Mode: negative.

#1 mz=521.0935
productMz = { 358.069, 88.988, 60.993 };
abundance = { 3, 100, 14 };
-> Ion formula probably C23H21O14-. Collision energy 27.5.

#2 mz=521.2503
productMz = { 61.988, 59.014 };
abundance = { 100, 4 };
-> Candidate ion formulas, none certain: C26H37N2O9- (93% of fragment height); C27H41N2O4S2- (100% of fragment height). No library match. Collision energy 27.5.

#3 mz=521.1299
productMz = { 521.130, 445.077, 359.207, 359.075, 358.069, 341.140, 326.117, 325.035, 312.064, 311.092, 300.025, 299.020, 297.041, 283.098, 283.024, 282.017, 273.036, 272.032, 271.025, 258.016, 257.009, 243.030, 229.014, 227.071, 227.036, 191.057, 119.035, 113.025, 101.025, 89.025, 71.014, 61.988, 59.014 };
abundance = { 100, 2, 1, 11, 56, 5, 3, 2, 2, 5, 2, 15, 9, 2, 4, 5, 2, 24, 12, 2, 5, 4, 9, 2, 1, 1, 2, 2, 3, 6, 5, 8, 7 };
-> Ion formula probably C24H25O13-. Collision energy 27.5.

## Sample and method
Species named by the depositors: Hypericum longistylum
Mass spectrometer: Q Exactive
Data set: Reference metabolome of Hypericum longistylum, several tissues, redundant spectra removed
